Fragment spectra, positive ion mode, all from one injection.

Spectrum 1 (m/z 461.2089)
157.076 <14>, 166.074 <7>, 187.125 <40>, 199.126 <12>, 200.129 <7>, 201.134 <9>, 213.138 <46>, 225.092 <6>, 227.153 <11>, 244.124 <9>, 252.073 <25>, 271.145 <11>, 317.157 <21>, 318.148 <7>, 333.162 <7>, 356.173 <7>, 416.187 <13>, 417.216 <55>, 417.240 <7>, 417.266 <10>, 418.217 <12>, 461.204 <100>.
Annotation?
Neutral losses: CO2 to 417.216, CH3NO to 416.187. Tentative formulas, best first: C20H34N2O8P+ 0.33; C19H33N4O7S+ 0.10; C22H29N4O7+ 0.09. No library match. Observed at 313 s.

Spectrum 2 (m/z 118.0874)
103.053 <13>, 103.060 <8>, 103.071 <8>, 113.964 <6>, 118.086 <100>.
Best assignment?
Best ion formula, uncertain: C5H12NO2+. Observed at 319 s.

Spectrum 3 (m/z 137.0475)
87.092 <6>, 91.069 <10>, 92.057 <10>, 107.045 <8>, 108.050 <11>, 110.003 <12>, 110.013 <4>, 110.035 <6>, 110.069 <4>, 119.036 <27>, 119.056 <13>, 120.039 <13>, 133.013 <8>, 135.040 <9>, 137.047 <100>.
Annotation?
Likely formula C5H4N4O ([M+H]+, ion C5H5N4O+). Observed at 322 s.

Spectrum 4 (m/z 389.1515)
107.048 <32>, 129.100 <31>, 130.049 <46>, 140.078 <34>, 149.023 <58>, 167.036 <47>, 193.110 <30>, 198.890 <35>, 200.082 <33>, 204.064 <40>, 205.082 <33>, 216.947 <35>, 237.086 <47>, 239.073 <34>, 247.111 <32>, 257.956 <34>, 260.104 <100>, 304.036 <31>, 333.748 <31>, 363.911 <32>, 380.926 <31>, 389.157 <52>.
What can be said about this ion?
Neutral losses: C5H7NO3 to 260.104. No confident formula. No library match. Observed at 324 s.

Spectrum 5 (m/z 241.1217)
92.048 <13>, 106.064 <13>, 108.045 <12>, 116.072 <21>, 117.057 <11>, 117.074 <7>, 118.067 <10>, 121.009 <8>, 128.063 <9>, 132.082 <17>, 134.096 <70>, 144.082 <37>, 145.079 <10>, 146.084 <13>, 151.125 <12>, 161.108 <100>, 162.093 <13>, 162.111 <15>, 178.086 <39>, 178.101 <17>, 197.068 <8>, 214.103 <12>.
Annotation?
By mass alone: 116.072 C5H10NO2+. No confident formula. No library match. Observed at 330 s.

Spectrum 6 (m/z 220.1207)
85.065 <26> [C5H9O+], 90.055 <100> [C3H8NO2+], 98.022 <23> [C4H4NO2+], 103.076 <18> [C5H11O2+], 113.068 <11>, 116.035 <14> [C4H6NO3+], 131.073 <12>, 131.971 <8>, 134.974 <10>, 142.085 <12> [C7H12NO2+ loss of C2H6O3], 142.118 <9>, 158.984 <10>, 172.991 <8>, 174.114 <12> [C8H16NO3+ loss of CH2O2], 184.098 <63> [C9H14NO3+ loss of 2 H2O], 184.111 <9>, 192.064 <12>, 202.108 <72> [C9H16NO4+ loss of H2O], 202.130 <24>, 203.081 <29>, 203.103 <15>, 220.119 <26> [C9H18NO5+ (precursor)].
What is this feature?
[M+H]+ of C9H17NO5; best candidate, uncertain: pantothenic acid, CC(C)(CO)C(O)C(=O)NCCC(=O)O. Observed at 336 s.
Ranked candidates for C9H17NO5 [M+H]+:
  pantothenic acid, CC(C)(CO)C(O)C(=O)NCCC(=O)O, p=58%
  none of these, p=42%

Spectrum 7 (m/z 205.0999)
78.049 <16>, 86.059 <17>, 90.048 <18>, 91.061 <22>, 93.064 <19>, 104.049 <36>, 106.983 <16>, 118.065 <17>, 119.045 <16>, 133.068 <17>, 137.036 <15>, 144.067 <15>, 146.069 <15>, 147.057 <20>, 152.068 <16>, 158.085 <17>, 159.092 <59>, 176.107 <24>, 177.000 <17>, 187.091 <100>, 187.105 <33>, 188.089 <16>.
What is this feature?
Likely formula C11H12N2O2 ([M+H]+, ion C11H13N2O2+). Some main peaks are unassigned, so the spectrum may be mixed. Observed at 342 s.

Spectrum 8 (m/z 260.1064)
84.044 <15> [C4H6NO+], 91.054 <16> [C7H7+], 104.050 <19> [C7H6N+], 106.065 <12> [C7H8N+], 121.077 <100> [C7H9N2+], 122.062 <8>, 130.051 <6> [C5H8NO3+], 131.062 <8> [C8H7N2+], 141.059 <6>, 153.960 <12>, 154.080 <6>, 159.972 <7>, 178.999 <5>, 186.104 <12> [C11H12N3+ loss of C2H2O3], 187.086 <20> [C11H11N2O+ loss of C2H3NO2], 191.993 <5>, 202.017 <6>, 232.108 <30> [C12H14N3O2+ loss of CO], 233.093 <25> [C12H13N2O3+ loss of HCN], 250.115 <12>, 250.125 <8>, 260.103 <12> [C13H14N3O3+ (precursor)].
Best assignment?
[M+H]+ of C13H13N3O3; best candidate, uncertain: Lenalidomide, Nc1cccc2c1CN(C1CCC(=O)NC1=O)C2=O. Observed at 345 s.
Ranked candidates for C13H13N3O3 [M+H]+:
  Lenalidomide, Nc1cccc2c1CN(C1CCC(=O)NC1=O)C2=O, p=58%
  none of these, p=42%

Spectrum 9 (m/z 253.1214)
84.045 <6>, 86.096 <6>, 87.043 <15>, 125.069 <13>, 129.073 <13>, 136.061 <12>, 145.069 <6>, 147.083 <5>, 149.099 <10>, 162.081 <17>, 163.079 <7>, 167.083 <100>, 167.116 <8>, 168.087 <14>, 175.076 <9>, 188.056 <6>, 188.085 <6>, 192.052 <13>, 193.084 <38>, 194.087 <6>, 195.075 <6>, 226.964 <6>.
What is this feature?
By mass alone: 87.043 C4H7O2+, 86.096 C5H12N+, 84.045 C4H6NO+. Tentative formulas, best first: C12H17N2O4+ 0.20. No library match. Observed at 347 s.

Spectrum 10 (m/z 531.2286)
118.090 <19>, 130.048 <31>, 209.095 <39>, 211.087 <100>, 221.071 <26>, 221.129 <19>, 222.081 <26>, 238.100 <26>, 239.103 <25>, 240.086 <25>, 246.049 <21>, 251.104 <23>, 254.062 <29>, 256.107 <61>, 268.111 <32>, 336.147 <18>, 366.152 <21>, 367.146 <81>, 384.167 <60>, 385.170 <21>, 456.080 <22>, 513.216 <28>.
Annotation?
Neutral losses: H2O to 513.216. Tentative formulas, best first: C32H32N2NaO4+ 0.45. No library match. Observed at 350 s.

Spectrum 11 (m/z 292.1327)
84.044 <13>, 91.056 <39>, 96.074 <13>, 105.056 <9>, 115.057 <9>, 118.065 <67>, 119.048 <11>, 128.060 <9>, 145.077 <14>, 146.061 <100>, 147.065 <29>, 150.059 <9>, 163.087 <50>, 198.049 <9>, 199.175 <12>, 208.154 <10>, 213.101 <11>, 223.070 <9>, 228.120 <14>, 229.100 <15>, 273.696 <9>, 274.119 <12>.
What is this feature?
Neutral losses: H2O to 274.119, C5H7NO3 to 163.087. Tentative formulas, best first: C12H23NO5P+ 0.58; C14H18N3O4+ 0.42. If right, neutral C12H22NO5P, [M+H]+. If C12H23NO5P+: assigned ions: 274.119 C12H21NO4P+, 229.100 C11H18O3P+, 146.061 C9H8NO+, 119.048 C8H7O+, 118.065 C8H8N+, 91.056 C7H7+, 84.044 C4H6NO+. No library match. Observed at 352 s.

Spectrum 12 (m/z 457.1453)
140.017 <100> [C6H6NOS+], 141.019 <23>, 145.059 <13>, 155.082 <17> [C7H11N2O2+], 158.100 <10> [C8H16NS+], 166.032 <30> [C8H8NOS+], 182.028 <49>, 208.046 <20> [C6H10NO7+], 225.069 <26>, 301.160 <12>, 311.067 <42>, 312.074 <17>, 328.047 <12> [C13H14NO7S+], 328.095 <94> [C13H18N3O5S+], 329.096 <14>, 382.095 <39> [C17H20NO7S+ loss of CH5N3O], 383.259 <10>, 394.117 <10>, 433.109 <14>, 439.131 <10> [C18H23N4O7S+ loss of H2O], 441.139 <10>, 457.142 <56> [C18H25N4O8S+ (precursor)].
Best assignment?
[M+H]+ of C18H24N4O8S; a weak lead is acetaminophen glutathione conjugate, CC(=O)Nc1ccc(O)c(SCC(NC(=O)CCC(N)C(=O)O)C(=O)NCC(=O)O)c1 or something close to it. Observed at 359 s.
Ranked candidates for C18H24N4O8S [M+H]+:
  acetaminophen glutathione conjugate, CC(=O)Nc1ccc(O)c(SCC(NC(=O)CCC(N)C(=O)O)C(=O)NCC(=O)O)c1, p=51%
  none of these, p=49%

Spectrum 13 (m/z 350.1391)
84.043 <11> [C4H6NO+], 103.053 <18> [C8H7+], 130.049 <20> [C5H8NO3+], 130.065 <45> [C9H8N+], 131.051 <8>, 131.069 <12>, 158.061 <45> [C10H8NO+], 159.070 <9>, 160.075 <14> [C10H10NO+], 161.081 <18> [C7H13O4+], 175.086 <22> [C10H11N2O+], 176.070 <10> [C10H10NO2+], 186.055 <20> [C11H8NO2+], 203.081 <59> [C11H11N2O2+], 204.065 <100> [C11H10NO3+], 205.071 <21>, 221.090 <18>, 287.099 <14>, 304.133 <9>, 332.126 <24> [C16H18N3O5+ loss of H2O], 333.104 <9>, 350.134 <35> [C16H20N3O6+ (precursor)].
Annotation?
Likely formula C16H19N3O6 ([M+H]+, ion C16H20N3O6+). Observed at 360 s.
Ranked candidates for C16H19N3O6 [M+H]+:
  NC(CCC(=O)NC(Cc1c[nH]c2ccc(O)cc12)C(=O)O)C(=O)O, p=16%
  none of these, p=84%

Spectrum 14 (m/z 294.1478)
83.059 <16> [C4H7N2+], 84.047 <50>, 98.058 <26> [C5H8NO+], 101.073 <19> [C4H9N2O+], 102.060 <13>, 120.081 <85> [C8H10N+], 120.090 <24>, 121.075 <18> [C7H9N2+], 149.126 <19>, 151.056 <14>, 166.086 <100> [C9H12NO2+], 173.111 <14>, 187.085 <16>, 224.931 <23>, 231.114 <20> [C13H15N2O2+ loss of CH5NO2], 231.158 <14>, 265.091 <14>, 276.137 <55> [C14H18N3O3+ loss of H2O], 277.125 <29>, 277.130 <47>, 277.137 <42>, 294.146 <17> [C14H20N3O4+ (precursor)].
Annotation?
Likely formula C14H19N3O4 ([M+H]+, ion C14H20N3O4+). Observed at 365 s.
Ranked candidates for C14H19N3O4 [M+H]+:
  Gln-Phe, NC(=O)CCC(N)C(=O)NC(Cc1ccccc1)C(=O)O, p=7%
  NC(=O)C(Cc1ccccc1)NC(=O)CCC(N)C(=O)O, p=7%
  Ala-Gly-Phe, CC(N)C(=O)NCC(=O)NC(Cc1ccccc1)C(=O)O, p=3%
  none of these, p=83%

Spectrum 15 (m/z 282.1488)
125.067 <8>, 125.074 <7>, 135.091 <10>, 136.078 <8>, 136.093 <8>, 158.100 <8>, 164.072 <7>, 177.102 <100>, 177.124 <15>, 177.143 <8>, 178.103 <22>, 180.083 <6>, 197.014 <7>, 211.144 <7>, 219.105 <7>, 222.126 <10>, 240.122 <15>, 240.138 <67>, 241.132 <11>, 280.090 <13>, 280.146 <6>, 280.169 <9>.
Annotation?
Neutral losses: C2H2O to 240.138. No confident formula. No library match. Observed at 370 s.

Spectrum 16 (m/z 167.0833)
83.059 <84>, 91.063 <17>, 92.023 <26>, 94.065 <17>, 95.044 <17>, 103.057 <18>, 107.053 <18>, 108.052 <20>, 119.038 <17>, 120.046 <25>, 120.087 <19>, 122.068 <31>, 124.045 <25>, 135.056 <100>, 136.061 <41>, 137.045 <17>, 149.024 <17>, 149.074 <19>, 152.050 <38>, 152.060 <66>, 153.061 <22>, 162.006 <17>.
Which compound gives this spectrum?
Likely formula C8H10N2O2 ([M+H]+, ion C8H11N2O2+). Observed at 370 s.

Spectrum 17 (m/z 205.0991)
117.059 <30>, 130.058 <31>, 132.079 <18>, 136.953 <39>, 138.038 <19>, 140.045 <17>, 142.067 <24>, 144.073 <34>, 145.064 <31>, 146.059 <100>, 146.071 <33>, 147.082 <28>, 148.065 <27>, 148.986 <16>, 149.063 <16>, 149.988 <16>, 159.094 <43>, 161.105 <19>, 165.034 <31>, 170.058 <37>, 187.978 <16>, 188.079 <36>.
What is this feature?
Likely formula C11H12N2O2 ([M+H]+, ion C11H13N2O2+). Some main peaks are unassigned, so the spectrum may be mixed. Observed at 375 s.

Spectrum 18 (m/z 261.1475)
84.045 <57> [C4H6NO+], 86.096 <6> [C5H12N+], 91.055 <18> [C7H7+], 92.051 <7> [C6H6N+], 93.057 <9>, 94.064 <26> [C6H8N+], 104.050 <21> [C7H6N+], 105.047 <8>, 106.065 <66> [C7H8N+], 107.075 <8>, 121.076 <100> [C7H9N2+], 122.059 <10> [C7H8NO+], 122.079 <15>, 130.051 <29> [C5H8NO3+], 138.079 <7>, 155.078 <8>, 159.090 <8>, 159.967 <7>, 175.091 <10>, 187.088 <13>, 232.107 <24>, 233.092 <16>.
What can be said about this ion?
[M+H]+ of C11H20N2O5; a weak lead is gamma-Glutamylleucine, CC(C)CC(NC(=O)CCC(N)C(=O)O)C(=O)O or something close to it. Class: Carboxylic acids and derivatives. A better scan would help confirm this. Observed at 380 s.
Ranked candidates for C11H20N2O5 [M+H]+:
  gamma-Glutamylleucine, CC(C)CC(NC(=O)CCC(N)C(=O)O)C(=O)O, p=22%
  gamma-Glu-Ile, CCC(C)C(NC(=O)CCC(N)C(=O)O)C(=O)O, p=17%
  2-[[(4S)-4-amino-4-carboxybutanoyl]amino]hexanoic acid, CCCCC(NC(=O)CCC(N)C(=O)O)C(=O)O, p=4%
  none of these, p=57%

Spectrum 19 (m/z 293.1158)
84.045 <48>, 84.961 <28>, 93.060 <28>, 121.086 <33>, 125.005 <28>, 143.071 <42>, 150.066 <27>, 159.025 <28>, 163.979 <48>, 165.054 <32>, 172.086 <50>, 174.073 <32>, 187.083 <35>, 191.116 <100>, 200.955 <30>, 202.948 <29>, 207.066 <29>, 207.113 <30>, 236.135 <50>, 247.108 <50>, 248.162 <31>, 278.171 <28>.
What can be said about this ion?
Best ion formula, uncertain: C14H17N2O5+. Observed at 383 s.

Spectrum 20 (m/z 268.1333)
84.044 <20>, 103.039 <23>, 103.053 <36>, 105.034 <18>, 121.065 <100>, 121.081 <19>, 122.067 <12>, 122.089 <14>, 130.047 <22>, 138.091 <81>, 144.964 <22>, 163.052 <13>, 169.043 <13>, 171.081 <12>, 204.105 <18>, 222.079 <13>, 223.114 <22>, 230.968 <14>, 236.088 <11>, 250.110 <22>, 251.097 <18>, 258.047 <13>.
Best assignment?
By mass alone: 103.039 C4H7O3+. Tentative formulas, best first: C10H23NO5P+ 0.15. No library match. Observed at 384 s.

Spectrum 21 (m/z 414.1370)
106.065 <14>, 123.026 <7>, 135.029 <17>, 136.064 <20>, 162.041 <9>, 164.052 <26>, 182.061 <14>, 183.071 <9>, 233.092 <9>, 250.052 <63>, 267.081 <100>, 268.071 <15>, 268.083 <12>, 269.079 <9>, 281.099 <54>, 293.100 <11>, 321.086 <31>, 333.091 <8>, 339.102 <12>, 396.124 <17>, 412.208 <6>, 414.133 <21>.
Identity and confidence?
Neutral losses: H2O to 396.124, C2H5NO2 to 339.102. Tentative formulas, best first: C17H24N3O7S+ 0.39. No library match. Observed at 385 s.

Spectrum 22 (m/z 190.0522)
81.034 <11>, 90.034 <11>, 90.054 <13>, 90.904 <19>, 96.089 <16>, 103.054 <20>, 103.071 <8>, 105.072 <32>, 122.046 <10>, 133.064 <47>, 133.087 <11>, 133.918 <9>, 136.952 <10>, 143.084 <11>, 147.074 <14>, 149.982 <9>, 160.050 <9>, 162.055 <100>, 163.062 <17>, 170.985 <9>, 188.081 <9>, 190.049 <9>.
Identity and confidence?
Likely formula C10H7NO3 ([M+H]+, ion C10H8NO3+). Some main peaks are unassigned, so the spectrum may be mixed. Observed at 391 s.
